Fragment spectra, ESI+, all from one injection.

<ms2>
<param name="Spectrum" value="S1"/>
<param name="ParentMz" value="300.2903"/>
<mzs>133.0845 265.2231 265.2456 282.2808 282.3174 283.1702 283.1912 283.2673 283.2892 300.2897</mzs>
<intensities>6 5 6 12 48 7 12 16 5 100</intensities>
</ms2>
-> Ion C18H38NO2+, likely [M+H]+ of C18H37NO2; structure open. It comes off at 151 s.

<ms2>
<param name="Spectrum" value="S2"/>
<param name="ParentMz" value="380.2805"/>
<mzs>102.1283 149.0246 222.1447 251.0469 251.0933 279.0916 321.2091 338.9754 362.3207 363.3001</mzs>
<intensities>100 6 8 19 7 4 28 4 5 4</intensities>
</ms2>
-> Mass differences fit C3H9N to 321.2091. Fragments with one fitting formula: 102.1283 C6H16N+. It comes off at 152 s.

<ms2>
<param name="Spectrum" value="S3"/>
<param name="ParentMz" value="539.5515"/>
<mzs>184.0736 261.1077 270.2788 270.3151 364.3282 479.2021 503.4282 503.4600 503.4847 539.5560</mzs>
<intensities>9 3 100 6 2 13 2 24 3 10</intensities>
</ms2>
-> The ion at 270.2788 would be the monomer if this is a proton-bound dimer. Tentative formulas, best first: C34H71N2O2+, score 0.14. It comes off at 158 s.

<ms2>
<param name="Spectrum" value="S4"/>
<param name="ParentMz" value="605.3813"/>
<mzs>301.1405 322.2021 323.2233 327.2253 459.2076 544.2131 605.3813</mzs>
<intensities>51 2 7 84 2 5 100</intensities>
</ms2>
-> Tentative composition C31H58O9P+. This ion alone may not settle the call. It comes off at 151 s.
Peak formulas, by exact mass: 605.3813 = C31H58O9P+ precursor; 323.2233 = C19H31O4+; 301.1405 = C11H26O7P+

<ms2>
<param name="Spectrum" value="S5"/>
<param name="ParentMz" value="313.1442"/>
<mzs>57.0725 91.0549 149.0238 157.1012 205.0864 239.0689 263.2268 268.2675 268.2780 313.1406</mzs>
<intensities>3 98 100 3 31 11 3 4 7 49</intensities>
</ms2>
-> [M+H]+ of C19H20O4; probably Benzyl butyl phthalate, CCCCOC(=O)c1ccccc1C(=O)OCc1ccccc1 or a near isomer. It comes off at 165 s.
Candidates for C19H20O4 [M+H]+, with the chance of each: 0.72 Benzyl butyl phthalate, CCCCOC(=O)c1ccccc1C(=O)OCc1ccccc1; 0.28 other
Peak formulas, by exact mass: 313.1406 = C19H21O4+ precursor; 239.0689 = C15H11O3+; 205.0864 = C12H13O3+; 149.0238 = C8H5O3+; 91.0549 = C7H7+

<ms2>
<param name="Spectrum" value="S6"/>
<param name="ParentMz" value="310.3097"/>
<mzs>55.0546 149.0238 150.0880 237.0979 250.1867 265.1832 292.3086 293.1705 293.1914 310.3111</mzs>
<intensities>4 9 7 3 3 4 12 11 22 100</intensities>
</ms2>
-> Fragments with one fitting formula: 55.0546 C4H7+. It comes off at 164 s.

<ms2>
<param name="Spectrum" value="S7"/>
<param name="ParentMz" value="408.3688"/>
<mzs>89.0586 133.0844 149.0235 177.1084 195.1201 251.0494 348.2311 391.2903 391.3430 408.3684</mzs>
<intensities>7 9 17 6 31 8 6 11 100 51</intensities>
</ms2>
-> Ion C22H50NO5+, likely [M+NH4]+ of C22H46O5; structure open. This scan alone may not settle the call. It comes off at 159 s.
Candidates for C22H46O5 [M+NH4]+, with the chance of each: 0.35 2-[2-[2-(2-tetradecoxyethoxy)ethoxy]ethoxy]ethanol, CCCCCCCCCCCCCCOCCOCCOCCOCCO; 0.65 other
Peak formulas, by exact mass: 408.3684 = C22H50NO5+ precursor; 391.3430 = C22H47O5+

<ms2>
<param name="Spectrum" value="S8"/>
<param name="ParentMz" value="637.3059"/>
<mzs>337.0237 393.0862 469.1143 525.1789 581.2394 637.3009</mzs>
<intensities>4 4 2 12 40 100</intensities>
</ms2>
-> Tentative composition C33H51O8P2+. This ion alone may not settle the call. It comes off at 161 s.
Peak formulas, by exact mass: 637.3009 = C33H51O8P2+ precursor; 581.2394 = C29H43O8P2+; 525.1789 = C25H35O8P2+; 469.1143 = C21H27O8P2+; 393.0862 = C15H23O8P2+

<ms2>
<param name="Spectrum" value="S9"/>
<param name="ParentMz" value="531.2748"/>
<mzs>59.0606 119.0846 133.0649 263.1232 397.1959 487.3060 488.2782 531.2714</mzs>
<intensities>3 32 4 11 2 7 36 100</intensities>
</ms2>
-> Tentative composition C33H39O6+. This ion alone may not settle the call. It comes off at 157 s.

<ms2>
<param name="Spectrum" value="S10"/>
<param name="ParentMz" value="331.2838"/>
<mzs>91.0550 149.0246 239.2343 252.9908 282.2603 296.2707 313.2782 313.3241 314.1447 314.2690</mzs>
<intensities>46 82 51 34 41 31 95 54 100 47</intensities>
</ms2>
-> Tentative composition C19H39O4+. It comes off at 154 s.

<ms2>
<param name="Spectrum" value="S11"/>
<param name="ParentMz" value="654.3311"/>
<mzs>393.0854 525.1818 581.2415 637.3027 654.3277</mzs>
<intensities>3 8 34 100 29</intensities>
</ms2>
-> [M+NH4]+ of C33H50O8P2; best candidate, uncertain: CC(C)(C)c1ccc(OP2(=O)OCC3(CO2)COP(=O)(Oc2ccc(C(C)(C)C)cc2C(C)(C)C)OC3)c(C(C)(C)C)c1. This scan alone may not settle the call. It comes off at 156 s.
Candidates for C33H50O8P2 [M+NH4]+, with the chance of each: 0.57 CC(C)(C)c1ccc(OP2(=O)OCC3(CO2)COP(=O)(Oc2ccc(C(C)(C)C)cc2C(C)(C)C)OC3)c(C(C)(C)C)c1; 0.43 other
Peak formulas, by exact mass: 654.3277 = C33H54NO8P2+ precursor; 637.3027 = C33H51O8P2+; 581.2415 = C29H43O8P2+; 525.1818 = C25H35O8P2+

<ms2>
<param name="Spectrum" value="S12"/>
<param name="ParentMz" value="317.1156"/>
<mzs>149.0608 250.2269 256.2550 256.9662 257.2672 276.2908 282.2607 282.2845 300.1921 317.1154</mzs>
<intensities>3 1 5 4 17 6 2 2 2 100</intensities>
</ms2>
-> Tentative composition C21H17O3+. This ion alone may not settle the call. It comes off at 149 s.

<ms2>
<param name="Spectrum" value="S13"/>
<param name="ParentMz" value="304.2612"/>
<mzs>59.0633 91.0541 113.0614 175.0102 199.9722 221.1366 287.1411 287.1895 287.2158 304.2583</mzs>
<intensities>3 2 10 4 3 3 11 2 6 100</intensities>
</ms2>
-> Ion formula C18H35NNaO+; adduct and structure open. This ion alone may not settle the call. It comes off at 164 s.

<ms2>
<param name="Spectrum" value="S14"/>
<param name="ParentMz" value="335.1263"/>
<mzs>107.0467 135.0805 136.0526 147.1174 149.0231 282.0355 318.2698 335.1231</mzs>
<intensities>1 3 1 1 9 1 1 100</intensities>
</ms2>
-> Tentative formulas, best first: C21H19O4+, score 0.72; C16H20ClN4O2+, score 0.17. The first would be C21H18O4 as [M+H]+. Assuming C21H19O4+: fragment formulas: 149.0231 C8H5O3+, 135.0805 C9H11O+. It comes off at 150 s.

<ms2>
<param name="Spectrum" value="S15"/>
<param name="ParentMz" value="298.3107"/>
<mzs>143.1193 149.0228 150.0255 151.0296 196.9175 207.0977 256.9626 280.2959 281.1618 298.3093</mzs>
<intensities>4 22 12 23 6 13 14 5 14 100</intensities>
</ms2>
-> Tentative composition C19H40NO+. This scan alone may not settle the call. It comes off at 159 s.

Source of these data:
Source: Mus musculus
Run details: treatment: control diet; time: 16 weeks of age; material: dorsal root ganglia; strain: C57BL/6
Project: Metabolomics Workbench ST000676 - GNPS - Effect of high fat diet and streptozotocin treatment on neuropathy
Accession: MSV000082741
